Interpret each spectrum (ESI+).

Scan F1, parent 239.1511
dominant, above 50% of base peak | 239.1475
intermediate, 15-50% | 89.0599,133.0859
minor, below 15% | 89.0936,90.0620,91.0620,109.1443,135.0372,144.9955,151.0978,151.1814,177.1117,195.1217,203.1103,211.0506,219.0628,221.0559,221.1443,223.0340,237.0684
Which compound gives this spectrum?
[M+H]+ of C10H22O6, probably pentaethylene glycol, OCCOCCOCCOCCOCCO. Likely class: Organooxygen compounds. A better scan would help confirm this. Confidence 0.83. Retention 1.3 min.
Chance of each structure for C10H22O6 [M+H]+: pentaethylene glycol, OCCOCCOCCOCCOCCO 0.83; none of these 0.17
Peak formulas, by exact mass: 239.1475: C10H23O6+ (precursor); 195.1217: C8H19O5+ (C2H4O lost); 177.1117: C8H17O4+ (*CCOCCOCCOCCO); 151.0978: C6H15O4+ (*OCCOCCOCCO); 133.0859: C6H13O3+ (*CCOCCOCCO); 89.0599: C4H9O2+ (*CCOCCO)

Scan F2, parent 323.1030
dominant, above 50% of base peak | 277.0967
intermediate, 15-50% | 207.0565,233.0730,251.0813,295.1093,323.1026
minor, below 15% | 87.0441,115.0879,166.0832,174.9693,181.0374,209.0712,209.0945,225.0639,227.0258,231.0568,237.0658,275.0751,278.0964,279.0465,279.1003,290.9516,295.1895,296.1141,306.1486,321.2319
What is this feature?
Ion formula probably C18H15N2O4+. A better scan would help confirm this. Confidence 0.73. Retention 1.3 min.
Chance of each structure for C18H14N2O4 [M+H]+: CC(C(=O)O)N1C(=O)c2ccccc2N2C(=O)c3ccccc3C21 (in silico) 0.12; none of these 0.88
Peak formulas, by exact mass: 323.1026: C18H15N2O4+ (precursor); 295.1093: C17H15N2O3+ (CO lost); 277.0967: C17H13N2O2+ (CH2O2 lost); 251.0813: C15H11N2O2+ (C3H4O2 lost); 237.0658: C14H9N2O2+ (C4H6O2 lost); 233.0730: C15H9N2O+ (C3H6O3 lost); 225.0639: C13H9N2O2+ (C5H6O2 lost); 209.0712: C13H9N2O+ (C5H6O3 lost); 207.0565: C13H7N2O+ (C5H8O3 lost); 87.0441: C4H7O2+

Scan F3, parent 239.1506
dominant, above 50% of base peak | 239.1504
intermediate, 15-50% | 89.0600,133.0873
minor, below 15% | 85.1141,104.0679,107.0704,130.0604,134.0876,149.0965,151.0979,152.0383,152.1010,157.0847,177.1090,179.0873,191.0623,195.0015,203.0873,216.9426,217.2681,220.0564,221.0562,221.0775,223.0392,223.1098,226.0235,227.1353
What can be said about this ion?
[M+H]+ of C10H22O6; probably pentaethylene glycol, OCCOCCOCCOCCOCCO or a near isomer. Confidence 0.74. Retention 1.3 min.
Chance of each structure for C10H22O6 [M+H]+: pentaethylene glycol, OCCOCCOCCOCCOCCO 0.45; none of these 0.55
Peak formulas, by exact mass: 239.1504: C10H23O6+ (precursor); 157.0847: C8H13O3+ (C2H10O3 lost); 151.0979: C6H15O4+ (C4H8O2 lost); 149.0965: C10H13O+ (H10O5 lost); 133.0873: C6H13O3+ (C4H10O3 lost); 107.0704: C4H11O3+ (C6H12O3 lost); 89.0600: C4H9O2+ (C6H14O4 lost)

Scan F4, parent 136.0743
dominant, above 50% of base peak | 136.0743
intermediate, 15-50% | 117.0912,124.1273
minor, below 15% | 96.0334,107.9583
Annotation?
Ion formula probably C8H10NO+. A better scan would help confirm this. Retention 1.4 min.

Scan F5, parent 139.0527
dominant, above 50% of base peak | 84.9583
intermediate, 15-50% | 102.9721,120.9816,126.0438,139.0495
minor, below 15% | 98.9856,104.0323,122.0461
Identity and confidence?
Reads as inorganic or metal-containing ion. Confidence 0.80. Retention 1.5 min.

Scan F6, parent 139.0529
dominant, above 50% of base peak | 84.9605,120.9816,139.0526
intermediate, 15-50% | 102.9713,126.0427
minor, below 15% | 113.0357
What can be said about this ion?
Reads as inorganic or metal-containing ion. Confidence 0.80. Retention 1.5 min.

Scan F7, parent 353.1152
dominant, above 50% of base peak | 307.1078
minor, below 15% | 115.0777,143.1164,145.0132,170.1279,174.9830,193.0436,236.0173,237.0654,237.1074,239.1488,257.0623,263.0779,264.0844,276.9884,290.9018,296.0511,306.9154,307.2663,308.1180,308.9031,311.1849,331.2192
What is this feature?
Ion formula probably C19H17N2O5+. A better scan would help confirm this. Confidence 0.74. Retention 1.4 min.
Peak formulas, by exact mass: 307.1078: C18H15N2O3+ (CH2O2 lost); 264.0844: C13H14NO5+ (C6H3N lost); 237.0654: C14H9N2O2+ (C5H8O3 lost)

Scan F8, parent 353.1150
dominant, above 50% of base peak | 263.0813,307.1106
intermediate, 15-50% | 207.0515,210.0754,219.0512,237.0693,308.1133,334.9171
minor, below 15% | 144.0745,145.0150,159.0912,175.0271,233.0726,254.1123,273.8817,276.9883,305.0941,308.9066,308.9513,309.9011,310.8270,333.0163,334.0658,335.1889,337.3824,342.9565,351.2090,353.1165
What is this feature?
Ion formula probably C19H17N2O5+. A better scan would help confirm this. Confidence 0.77. Retention 1.3 min.
Peak formulas, by exact mass: 353.1165: C19H17N2O5+ (precursor); 307.1106: C18H15N2O3+ (CH2O2 lost); 305.0941: C18H13N2O3+ (CH4O2 lost); 263.0813: C16H11N2O2+ (C3H6O3 lost); 233.0726: C15H9N2O+ (C4H8O4 lost); 210.0754: C10H12NO4+ (C9H5NO lost); 159.0912: C10H11N2+ (C9H6O5 lost); 145.0150: C5H5O5+

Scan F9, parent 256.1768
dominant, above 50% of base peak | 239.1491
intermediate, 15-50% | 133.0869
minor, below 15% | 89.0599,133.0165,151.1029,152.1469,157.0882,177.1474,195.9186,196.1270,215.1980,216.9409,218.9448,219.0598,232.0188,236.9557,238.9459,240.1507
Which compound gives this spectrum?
[M+NH4]+ of C10H22O6, probably pentaethylene glycol, OCCOCCOCCOCCOCCO. A better scan would help confirm this. Confidence 0.82. Retention 1.3 min.
Chance of each structure for C10H22O6 [M+NH4]+: pentaethylene glycol, OCCOCCOCCOCCOCCO 0.82; none of these 0.18
Peak formulas, by exact mass: 239.1491: C10H23O6+ (NH3 lost); 133.0869: C6H13O3+ (*CCOCCOCCO); 89.0599: C4H9O2+ (*CCOCCO)

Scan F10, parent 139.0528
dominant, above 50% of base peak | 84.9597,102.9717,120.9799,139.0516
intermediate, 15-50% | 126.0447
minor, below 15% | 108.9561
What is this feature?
Reads as inorganic or metal-containing ion. Confidence 0.80. Retention 1.4 min.

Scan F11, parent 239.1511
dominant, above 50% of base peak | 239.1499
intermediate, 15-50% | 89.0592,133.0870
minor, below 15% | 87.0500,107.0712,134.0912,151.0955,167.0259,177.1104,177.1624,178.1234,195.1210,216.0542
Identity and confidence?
[M+H]+ of C10H22O6, probably pentaethylene glycol, OCCOCCOCCOCCOCCO. Likely class: Organooxygen compounds. Confidence 0.88. Retention 1.4 min.
Chance of each structure for C10H22O6 [M+H]+: pentaethylene glycol, OCCOCCOCCOCCOCCO 0.88; none of these 0.12
Peak formulas, by exact mass: 239.1499: C10H23O6+ (precursor); 195.1210: C8H19O5+ (C2H4O lost); 177.1104: C8H17O4+ (*CCOCCOCCOCCO); 151.0955: C6H15O4+ (*OCCOCCOCCO); 133.0870: C6H13O3+ (*CCOCCOCCO); 89.0592: C4H9O2+ (*CCOCCO)

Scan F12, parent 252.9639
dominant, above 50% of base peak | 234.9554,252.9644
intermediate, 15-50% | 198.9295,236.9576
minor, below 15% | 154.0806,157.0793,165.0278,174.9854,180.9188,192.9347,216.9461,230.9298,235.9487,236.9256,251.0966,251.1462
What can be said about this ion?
Reads as inorganic or metal-containing ion. Confidence 0.80. Retention 1.3 min.

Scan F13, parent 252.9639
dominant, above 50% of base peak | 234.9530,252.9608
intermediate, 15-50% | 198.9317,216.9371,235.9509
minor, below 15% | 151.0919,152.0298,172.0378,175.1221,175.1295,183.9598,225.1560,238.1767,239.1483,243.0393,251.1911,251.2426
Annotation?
Reads as inorganic or metal-containing ion. Confidence 0.80. Retention 1.3 min.

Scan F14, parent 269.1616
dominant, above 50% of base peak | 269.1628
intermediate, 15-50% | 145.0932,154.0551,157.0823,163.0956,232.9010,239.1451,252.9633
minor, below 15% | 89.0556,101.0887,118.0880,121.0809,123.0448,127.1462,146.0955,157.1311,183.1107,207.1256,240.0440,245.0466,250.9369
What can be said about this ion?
Ion formula probably C11H25O7+. A better scan would help confirm this. Much of the strong signal is not assigned to this ion. Retention 1.5 min.

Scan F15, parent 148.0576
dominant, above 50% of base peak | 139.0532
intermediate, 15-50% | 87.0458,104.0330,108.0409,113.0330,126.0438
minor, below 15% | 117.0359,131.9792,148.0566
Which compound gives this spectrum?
By mass alone: 104.0330 C3H6NO3+, 87.0458 C4H7O2+. Retention 1.5 min.

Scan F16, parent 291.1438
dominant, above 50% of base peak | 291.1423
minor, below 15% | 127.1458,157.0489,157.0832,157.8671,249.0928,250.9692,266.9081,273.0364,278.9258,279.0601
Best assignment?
Ion C11H24NaO7+, likely [M+Na]+ of C11H24O7; structure open. Another ion of the same compound would help confirm this. Confidence 0.71. Retention 1.3 min.
Peak formulas, by exact mass: 291.1423: C11H24NaO7+ (precursor); 249.0928: C8H18NaO7+ (C3H6 lost); 157.0832: C6H14NaO3+ (C5H10O4 lost)

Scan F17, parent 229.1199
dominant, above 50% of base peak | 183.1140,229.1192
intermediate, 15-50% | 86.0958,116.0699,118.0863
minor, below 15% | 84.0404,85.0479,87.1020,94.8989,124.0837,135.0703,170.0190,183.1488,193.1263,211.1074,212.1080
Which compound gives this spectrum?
Ion C10H17N2O4+, likely [M+H]+ of C10H16N2O4; structure open. Likely class: Carboxylic acids and derivatives. A better scan would help confirm this. Confidence 0.87. Retention 1.5 min.
Chance of each structure for C10H16N2O4 [M+H]+: Pyroglutamylvaline, CC(C)C(NC(=O)C1CCC(=O)N1)C(=O)O 0.28; 3-(3,6-dioxo-5-propan-2-ylpiperazin-2-yl)propanoic acid, CC(C)C1NC(=O)C(CCC(=O)O)NC1=O 0.10; none of these 0.62
Peak formulas, by exact mass: 229.1192: C10H17N2O4+ (precursor); 211.1074: C10H15N2O3+ (H2O lost); 183.1140: C9H15N2O2+ (CH2O2 lost); 118.0863: C5H12NO2+ (C5H5NO2 lost); 116.0699: C5H10NO2+ (C5H7NO2 lost); 86.0958: C5H12N+ (C5H5NO4 lost)

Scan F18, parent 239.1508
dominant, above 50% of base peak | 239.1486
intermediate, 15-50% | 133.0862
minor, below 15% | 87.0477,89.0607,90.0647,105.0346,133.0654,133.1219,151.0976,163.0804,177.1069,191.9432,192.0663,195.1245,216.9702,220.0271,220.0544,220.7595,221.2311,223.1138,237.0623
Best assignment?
[M+H]+ of C10H22O6, probably pentaethylene glycol, OCCOCCOCCOCCOCCO. Likely class: Organooxygen compounds. A better scan would help confirm this. Confidence 0.83. Retention 1.3 min.
Chance of each structure for C10H22O6 [M+H]+: pentaethylene glycol, OCCOCCOCCOCCOCCO 0.83; none of these 0.17
Peak formulas, by exact mass: 239.1486: C10H23O6+ (precursor); 195.1245: C8H19O5+ (C2H4O lost); 151.0976: C6H15O4+ (*OCCOCCOCCO); 133.1219: C7H17O2+ (C3H6O4 lost); 133.0862: C6H13O3+ (*CCOCCOCCO); 105.0346: C7H5O+ (C3H18O5 lost); 89.0607: C4H9O2+ (*CCOCCO)

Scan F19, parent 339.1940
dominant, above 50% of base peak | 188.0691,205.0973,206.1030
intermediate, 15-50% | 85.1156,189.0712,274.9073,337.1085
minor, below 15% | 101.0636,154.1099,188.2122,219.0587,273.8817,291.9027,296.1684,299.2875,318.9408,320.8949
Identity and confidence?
Unassigned. Retention 1.2 min.

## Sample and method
Sample origin: Homo sapiens
MS platform: maXis
Preparation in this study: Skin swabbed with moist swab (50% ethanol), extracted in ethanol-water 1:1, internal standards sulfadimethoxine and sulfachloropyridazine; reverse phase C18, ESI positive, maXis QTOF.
This injection: extract: ethanol-water 1:1; material: facial skin swab; clinical group: healthy; method: C18 reverse phase, ESI positive, maXis
Data set: Shiseido skin samples
Keywords: skin, beauty products
